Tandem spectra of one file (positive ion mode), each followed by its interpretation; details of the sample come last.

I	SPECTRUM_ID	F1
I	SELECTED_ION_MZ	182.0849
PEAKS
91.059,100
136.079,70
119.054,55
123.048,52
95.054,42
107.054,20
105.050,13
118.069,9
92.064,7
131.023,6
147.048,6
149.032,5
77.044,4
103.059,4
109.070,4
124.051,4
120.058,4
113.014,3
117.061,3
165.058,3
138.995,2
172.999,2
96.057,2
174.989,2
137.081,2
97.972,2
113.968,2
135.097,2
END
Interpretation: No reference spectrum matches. Tentative formulas, best first: C6H16NO3S+ (64% of fragment height). If right, neutral C6H15NO3S, [M+H]+. Under C6H16NO3S+: main product ions: 147.048 C6H11O2S+, 136.079 C5H14NOS+, 123.048 C4H11O2S+, 119.054 C5H11OS+, 118.069 C5H12NS+, 107.054 C4H11OS+, 103.059 C5H11S+, 91.059 C4H11S+. Precursor loses CH2O2 to 136.079. RT = 24 s

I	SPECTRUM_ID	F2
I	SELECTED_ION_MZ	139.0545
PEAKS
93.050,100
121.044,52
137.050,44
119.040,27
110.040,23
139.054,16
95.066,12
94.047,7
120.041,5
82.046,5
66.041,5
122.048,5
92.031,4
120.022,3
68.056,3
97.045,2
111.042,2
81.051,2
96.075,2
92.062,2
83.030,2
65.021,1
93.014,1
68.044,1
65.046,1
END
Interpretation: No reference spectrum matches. No formula scored well. Precursor loses H2O to 121.044, CH2O2 to 93.050. RT = 26 s

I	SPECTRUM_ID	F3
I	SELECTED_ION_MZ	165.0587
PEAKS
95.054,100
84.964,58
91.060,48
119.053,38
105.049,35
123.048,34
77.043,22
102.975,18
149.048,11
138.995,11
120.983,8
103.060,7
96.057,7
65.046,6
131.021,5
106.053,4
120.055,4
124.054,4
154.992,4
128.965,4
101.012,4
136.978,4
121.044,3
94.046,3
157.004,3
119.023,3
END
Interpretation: Reads as inorganic or metal-containing ion. A better scan would help confirm this. RT = 27 s

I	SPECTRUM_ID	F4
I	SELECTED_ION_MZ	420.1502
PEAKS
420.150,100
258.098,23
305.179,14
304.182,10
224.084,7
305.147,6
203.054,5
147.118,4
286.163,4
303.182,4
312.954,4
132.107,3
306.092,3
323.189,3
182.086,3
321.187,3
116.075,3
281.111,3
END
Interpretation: Tentative composition C15H27NNaO11+. A better scan would help confirm this. RT = 33 s.
Possible structures for C15H27NO11 [M+Na]+ (probability): beta-Galp-(1->4)-GlcpNAc-OMe, COC1OC(CO)C(OC2OC(CO)C(O)C(O)C2O)C(O)C1NC(C)=O, p=0.09 | COCC1OC(O)C(NC(C)=O)C(OC2OC(CO)C(O)C(O)C2O)C1O, p=0.07 | COC1OC(CO)C(O)C(OC2OC(CO)C(O)C(O)C2O)C1NC(C)=O, p=0.04 | COC1OC(COC2OC(CO)C(O)C(O)C2O)C(O)C(O)C1NC(C)=O, p=0.04 | COC1OC(CNC(C)=O)C(OC2OC(CO)C(O)C(O)C2O)C(O)C1O, p=0.03 | not listed, p=0.73
Fragment ions: m/z 420.150 precursor | m/z 286.163 C12H25NNaO5+ loss of C3H2O6 | m/z 203.054 C6H12NaO6+ | m/z 147.118 C11H15+

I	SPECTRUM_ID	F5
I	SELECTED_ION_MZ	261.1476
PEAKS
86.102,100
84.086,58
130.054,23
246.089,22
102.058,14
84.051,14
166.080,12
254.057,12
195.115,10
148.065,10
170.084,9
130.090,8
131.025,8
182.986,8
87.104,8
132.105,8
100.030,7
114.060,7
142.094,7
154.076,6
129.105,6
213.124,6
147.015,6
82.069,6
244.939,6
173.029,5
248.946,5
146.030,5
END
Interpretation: Tentative composition C11H21N2O5+. A better scan would help confirm this. Some main peaks are unassigned, so the spectrum may be mixed. RT = 37 s

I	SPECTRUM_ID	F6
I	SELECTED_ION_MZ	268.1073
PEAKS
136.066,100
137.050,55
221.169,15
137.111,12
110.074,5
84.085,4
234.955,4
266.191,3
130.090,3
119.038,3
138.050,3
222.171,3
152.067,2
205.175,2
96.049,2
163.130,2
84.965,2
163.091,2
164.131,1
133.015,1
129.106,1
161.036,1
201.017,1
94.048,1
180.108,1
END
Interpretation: Tentative composition C10H14N5O4+. A better scan would help confirm this. Some main peaks are unassigned, so the spectrum may be mixed. RT = 37 s

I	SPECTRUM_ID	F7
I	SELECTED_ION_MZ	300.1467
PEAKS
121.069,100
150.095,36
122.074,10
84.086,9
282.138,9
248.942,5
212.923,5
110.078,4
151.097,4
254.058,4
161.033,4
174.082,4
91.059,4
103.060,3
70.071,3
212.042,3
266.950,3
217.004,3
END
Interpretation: Ion formula C14H22NO6+; adduct and structure open. A better scan would help confirm this. Some main peaks are unassigned, so the spectrum may be mixed. RT = 39 s

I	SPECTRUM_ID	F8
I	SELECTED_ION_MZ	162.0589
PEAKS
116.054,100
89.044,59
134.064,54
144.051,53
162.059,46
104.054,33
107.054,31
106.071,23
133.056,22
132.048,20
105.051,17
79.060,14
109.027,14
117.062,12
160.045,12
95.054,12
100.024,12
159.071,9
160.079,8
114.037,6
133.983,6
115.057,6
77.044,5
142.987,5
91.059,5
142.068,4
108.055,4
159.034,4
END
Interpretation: Ion C6H12NO2S+, likely [M+H]+ of C6H11NO2S; structure open. A better scan would help confirm this. RT = 45 s.
Fragment ions: m/z 162.059 precursor | m/z 134.064 C5H12NOS+ loss of CO | m/z 132.048 C5H10NOS+ loss of CH2O | m/z 116.054 C5H10NS+ loss of CH2O2 | m/z 114.037 C5H8NS+ loss of CH4O2 | m/z 107.054 C4H11OS+ loss of C2HNO | m/z 104.054 C4H10NS+ loss of C2H2O2 | m/z 91.059 C4H11S+ loss of C2HNO2 | m/z 89.044 C4H9S+ loss of C2H3NO2

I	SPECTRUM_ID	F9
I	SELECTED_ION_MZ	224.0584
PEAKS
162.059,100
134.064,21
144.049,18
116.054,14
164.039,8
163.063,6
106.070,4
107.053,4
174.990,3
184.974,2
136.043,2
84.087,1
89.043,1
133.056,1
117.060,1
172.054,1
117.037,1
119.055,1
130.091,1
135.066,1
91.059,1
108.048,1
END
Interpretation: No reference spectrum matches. Tentative formulas, best first: C7H14NO5S+ (81% of fragment height). If right, neutral C7H13NO5S, [M+H]+. Under C7H14NO5S+: assigned ions: 164.039 C5H10NO3S+, 162.059 C6H12NO2S+, 144.049 C6H10NOS+, 134.064 C5H12NOS+, 116.054 C5H10NS+. RT = 47 s

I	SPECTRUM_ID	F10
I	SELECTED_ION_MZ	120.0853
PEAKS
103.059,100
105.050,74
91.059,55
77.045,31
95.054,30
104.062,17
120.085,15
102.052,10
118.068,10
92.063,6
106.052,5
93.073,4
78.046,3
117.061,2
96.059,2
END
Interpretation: Tentative composition C5H14NS+. This spectrum alone may not be enough to confirm it. RT = 48 s.
Fragment ions: m/z 120.085 precursor | m/z 103.059 C5H11S+ loss of NH3 | m/z 91.059 C4H11S+ loss of CH3N

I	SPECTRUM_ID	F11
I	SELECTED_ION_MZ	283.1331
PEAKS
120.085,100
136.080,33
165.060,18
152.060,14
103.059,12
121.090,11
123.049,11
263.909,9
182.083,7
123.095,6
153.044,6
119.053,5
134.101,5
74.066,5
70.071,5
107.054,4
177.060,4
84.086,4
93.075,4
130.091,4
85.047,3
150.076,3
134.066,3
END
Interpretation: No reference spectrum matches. Tentative formulas, best first: C10H23N2O5S+ (75% of fragment height). RT = 50 s

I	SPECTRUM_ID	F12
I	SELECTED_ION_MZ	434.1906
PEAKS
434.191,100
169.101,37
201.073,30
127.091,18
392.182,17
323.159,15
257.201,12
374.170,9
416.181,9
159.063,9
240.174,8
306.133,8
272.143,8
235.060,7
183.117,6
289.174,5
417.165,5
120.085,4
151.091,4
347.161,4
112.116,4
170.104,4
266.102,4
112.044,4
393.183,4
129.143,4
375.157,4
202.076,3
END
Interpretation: Ion C17H32N5O4S2+, likely [M+H]+ of C17H31N5O4S2; structure open. RT = 52 s.
Fragment ions: m/z 434.191 precursor | m/z 417.165 C17H29N4O4S2+ loss of NH3 | m/z 416.181 C17H30N5O3S2+ loss of H2O | m/z 392.182 C15H30N5O3S2+ loss of C2H2O | m/z 375.157 C15H27N4O3S2+ loss of C2H5NO | m/z 374.170 C15H28N5O2S2+ loss of C2H4O2 | m/z 347.161 C14H27N4O2S2+ loss of C3H5NO2 | m/z 323.159 C12H27N4O2S2+ loss of C5H5NO2 | m/z 306.133 C12H24N3O2S2+ loss of C5H8N2O2 | m/z 201.073 C13H13S+ | m/z 183.117 C14H15+ | m/z 169.101 C13H13+ | m/z 151.091 C5H15N2OS+ | m/z 120.085 C5H14NS+

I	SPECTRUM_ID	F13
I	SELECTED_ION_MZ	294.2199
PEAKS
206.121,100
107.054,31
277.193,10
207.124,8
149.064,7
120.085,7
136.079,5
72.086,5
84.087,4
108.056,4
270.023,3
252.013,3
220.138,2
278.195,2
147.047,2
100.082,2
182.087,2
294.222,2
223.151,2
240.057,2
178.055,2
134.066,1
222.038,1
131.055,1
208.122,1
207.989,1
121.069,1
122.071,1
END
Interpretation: Tentative composition C16H28N3O2+. A better scan would help confirm this. Some main peaks are unassigned, so the spectrum may be mixed. RT = 52 s

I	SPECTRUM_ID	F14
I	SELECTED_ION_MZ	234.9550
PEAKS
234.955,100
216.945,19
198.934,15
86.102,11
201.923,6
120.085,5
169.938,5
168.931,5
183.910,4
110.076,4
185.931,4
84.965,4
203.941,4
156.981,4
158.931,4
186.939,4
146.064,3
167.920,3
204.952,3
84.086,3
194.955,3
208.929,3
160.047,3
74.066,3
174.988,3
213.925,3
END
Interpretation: Reads as inorganic or metal-containing ion. A better scan would help confirm this. RT = 56 s

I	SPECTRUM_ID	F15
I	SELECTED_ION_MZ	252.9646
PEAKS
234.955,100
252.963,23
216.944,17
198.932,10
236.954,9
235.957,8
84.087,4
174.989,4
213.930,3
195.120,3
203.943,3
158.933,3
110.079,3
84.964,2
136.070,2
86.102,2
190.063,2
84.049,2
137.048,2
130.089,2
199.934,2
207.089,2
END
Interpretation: Reads as inorganic or metal-containing ion. RT = 57 s

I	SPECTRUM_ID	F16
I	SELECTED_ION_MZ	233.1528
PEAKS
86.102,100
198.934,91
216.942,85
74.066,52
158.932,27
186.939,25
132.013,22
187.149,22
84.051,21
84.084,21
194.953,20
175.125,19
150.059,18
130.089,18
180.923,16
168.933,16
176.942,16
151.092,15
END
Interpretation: Tentative composition C10H21N2O4+. A better scan would help confirm this. Some main peaks are unassigned, so the spectrum may be mixed. RT = 58 s

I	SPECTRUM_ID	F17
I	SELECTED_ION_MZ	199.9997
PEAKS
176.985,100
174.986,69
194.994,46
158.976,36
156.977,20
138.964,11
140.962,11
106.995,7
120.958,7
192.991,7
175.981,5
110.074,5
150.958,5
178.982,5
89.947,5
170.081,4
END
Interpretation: Reads as inorganic or metal-containing ion. RT = 62 s

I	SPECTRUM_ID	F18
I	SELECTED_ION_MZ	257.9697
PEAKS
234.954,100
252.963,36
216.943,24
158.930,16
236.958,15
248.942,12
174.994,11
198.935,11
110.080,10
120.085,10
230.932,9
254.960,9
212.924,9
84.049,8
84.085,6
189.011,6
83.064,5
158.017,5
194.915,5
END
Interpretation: Reads as inorganic or metal-containing ion. RT = 64 s

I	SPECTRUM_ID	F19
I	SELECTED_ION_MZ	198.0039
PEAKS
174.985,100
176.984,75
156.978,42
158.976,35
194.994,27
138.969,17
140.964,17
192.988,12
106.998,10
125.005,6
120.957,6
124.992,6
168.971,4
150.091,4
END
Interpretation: Reads as inorganic or metal-containing ion. RT = 71 s

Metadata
Mass spectrometer: impact
Method: LC-MS C18 positive ESI, maXis Impact
Run type: pooled QC
